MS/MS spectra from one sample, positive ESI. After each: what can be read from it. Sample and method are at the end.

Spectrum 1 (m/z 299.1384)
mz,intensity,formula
95.0858,8,C7H11+
109.1015,8,C8H13+
115.0392,23,C5H7O3+
121.0651,41,C8H9O+
125.0600,14,C7H9O2+
128.0708,20,C6H10NO2+
163.1119,18,C11H15O+
165.0549,29,C9H9O3+
167.0706,16,C9H11O3+
175.1120,8,C12H15O+
177.1278,8,
179.0706,58,C10H11O3+
181.0862,60,C10H13O3+
189.0913,9,C12H13O2+
193.0500,13,
203.1073,11,C13H15O2+ (loss of C4H4N2O)
205.1229,15,C13H17O2+ (loss of C4H2N2O)
207.1020,31,C12H15O3+ (loss of C5H4N2)
221.1174,69,C13H17O3+ (loss of C4H2N2)
222.1210,12,
223.1329,9,
225.0759,19,
237.1486,17,
239.1279,16,
249.1123,40,
263.1280,17,
265.1438,8,
299.1392,100,C17H19N2O3+ precursor
Ion formula probably C17H19N2O3+. This scan alone may not settle the call. RT = 3.7 min

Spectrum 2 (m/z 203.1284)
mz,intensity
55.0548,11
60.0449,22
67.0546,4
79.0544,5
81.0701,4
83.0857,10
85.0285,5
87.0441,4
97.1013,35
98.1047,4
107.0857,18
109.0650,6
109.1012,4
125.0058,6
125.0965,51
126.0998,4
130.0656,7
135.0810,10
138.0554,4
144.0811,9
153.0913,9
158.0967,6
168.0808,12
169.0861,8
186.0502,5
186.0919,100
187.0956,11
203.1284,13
Composition C10H19O4+; not identified further. RT = 3.7 min

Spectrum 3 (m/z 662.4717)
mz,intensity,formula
59.0496,57,C3H7O+
73.0651,5,C4H9O+
87.0442,12,C4H7O2+
88.9629,4,
89.0598,100,C4H9O2+
99.9514,3,
101.0599,10,C5H9O2+
103.0755,39,C5H11O2+
104.8616,4,
105.0091,4,
117.0549,18,C5H9O3+
117.0916,5,C6H13O2+
131.0708,9,C6H11O3+
133.0863,40,C6H13O3+
145.0861,4,C7H13O3+
147.1018,27,C7H15O3+
191.1283,6,C9H19O4+
205.1439,9,C10H21O4+
283.3430,5,
319.9353,5,
363.8335,4,
379.3023,4,
Ion formula probably C31H68NO13+. RT = 3.7 min.
Candidates for C31H64O13 [M+NH4]+, with the chance of each: CCCCCCOCCOCCOCCOCCOCCOCCOCCOCCOCCOCCOCCOCCOC: 49%; other: 51%

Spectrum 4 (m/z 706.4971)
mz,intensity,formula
59.0496,33,C3H7O+
87.0441,17,C4H7O2+
89.0598,100,C4H9O2+
91.8882,5,
101.0599,17,C5H9O2+
103.0755,22,C5H11O2+
117.0549,19,C5H9O3+
120.0810,8,
123.1023,5,
131.0708,6,C6H11O3+
133.0862,60,C6H13O3+
147.1020,19,C7H15O3+
177.1127,8,C8H17O4+
191.1285,11,C9H19O4+
199.8243,5,
239.0175,6,
390.2125,5,
436.8008,5,
439.8161,5,
467.3192,7,
468.5648,6,
502.6973,5,
524.4492,5,
531.7403,5,
540.9362,6,
541.1835,6,
607.2578,6,
700.6973,6,
Ion formula probably C33H72NO14+. RT = 3.8 min.
Candidates for C33H68O14 [M+NH4]+, with the chance of each: CCCCCCOCCOCCOCCOCCOCCOCCOCCOCCOCCOCCOCCOCCOCCOC (in silico): 12%; other: 88%

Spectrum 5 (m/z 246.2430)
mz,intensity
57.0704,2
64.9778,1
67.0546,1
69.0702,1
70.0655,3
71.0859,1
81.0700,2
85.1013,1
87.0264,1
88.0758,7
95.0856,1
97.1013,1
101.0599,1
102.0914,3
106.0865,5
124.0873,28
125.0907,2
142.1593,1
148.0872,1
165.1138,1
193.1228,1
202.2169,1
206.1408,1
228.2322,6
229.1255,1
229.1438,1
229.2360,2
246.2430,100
Composition C14H32NO2+; not identified further. RT = 3.8 min

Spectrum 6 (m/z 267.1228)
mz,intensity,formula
55.0548,9,C4H7+
90.9767,11,
91.0545,11,C7H7+
91.8892,10,
95.0856,14,C7H11+
97.0648,11,C6H9O+
101.0599,23,C5H9O2+
107.0903,7,
123.0808,15,C8H11O+
124.0707,9,
137.0599,15,C8H9O2+
151.0755,49,C9H11O2+
152.0789,84,
165.0549,28,C9H9O3+
173.0964,11,C12H13O+ (loss of C2H6O4)
191.1071,8,C12H15O2+ (loss of C2H4O3)
193.0502,9,C10H9O4+ (loss of C4H10O)
193.1223,10,C12H17O2+ (loss of C2H2O3)
197.1338,8,
205.1224,8,C13H17O2+ (loss of CH2O3)
207.1022,43,C12H15O3+ (loss of C2H4O2)
215.1432,74,
219.2220,8,
225.1122,23,C12H17O4+ (loss of C2H2O)
230.1254,10,
233.1539,100,
249.1122,20,C14H17O4+ (loss of H2O)
267.1217,16,C14H19O5+ precursor
Ion formula probably C14H19O5+. RT = 3.8 min

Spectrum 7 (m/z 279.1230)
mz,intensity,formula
59.0496,2,
80.9479,4,
81.0700,2,
82.9451,2,
90.9767,3,
91.8891,3,
95.0855,2,
97.0649,2,
124.0873,2,
135.0806,1,
137.0650,1,
149.0234,3,
151.0758,2,
156.0119,3,
161.0967,2,
165.9867,2,
179.0707,100,C10H11O3+
180.0739,10,
203.1070,3,
205.0864,22,C12H13O3+ (loss of C3H6O2)
206.0892,3,
237.1122,25,C13H17O4+ (loss of C2H2O)
238.1155,3,
245.1178,3,
263.1281,3,
Likely formula C15H18O5 ([M+H]+, ion C15H19O5+). RT = 3.8 min

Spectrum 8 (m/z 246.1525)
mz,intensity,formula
55.0184,4,C3H3O+
55.0547,4,C4H7+
57.0704,5,C4H9+
58.9955,8,C2H3S+
67.0546,17,C5H7+
69.0702,17,C5H9+
76.0218,13,C2H6NS+
81.0701,32,C6H9+
82.0735,3,
83.0857,11,C6H11+
86.9900,7,C3H3OS+
87.0264,23,C4H7S+
88.0394,3,C3H6NO2+
101.0421,11,C5H9S+
105.0007,7,C3H5O2S+
116.0531,6,C5H10NS+
123.1171,8,C9H15+
124.0873,43,
142.1594,56,C9H20N+
143.1628,7,
151.0755,5,
157.1048,6,C9H17S+ (loss of C3H7NO2)
183.1207,5,C11H19S+ (loss of CH5NO2)
200.1473,26,C11H22NS+ (loss of CH2O2)
201.1508,4,
229.1259,74,C12H21O2S+ (loss of NH3)
230.1292,10,
246.1524,100,C12H24NO2S+ precursor
Tentatively 2-octyl-1,3-thiazolidine-4-carboxylic acid, CCCCCCCCC1NC(C(=O)O)CS1 (C12H23NO2S, [M+H]+). RT = 3.8 min.
Candidates for C12H23NO2S [M+H]+, with the chance of each: 2-octyl-1,3-thiazolidine-4-carboxylic acid, CCCCCCCCC1NC(C(=O)O)CS1: 67%; 2-heptyl-2-methyl-1,3-thiazolidine-4-carboxylic acid, CCCCCCCC1(C)NC(C(=O)O)CS1: 3%; other: 30%

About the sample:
Source: Homo sapiens
Mass spectrometer: Q Exactive
Study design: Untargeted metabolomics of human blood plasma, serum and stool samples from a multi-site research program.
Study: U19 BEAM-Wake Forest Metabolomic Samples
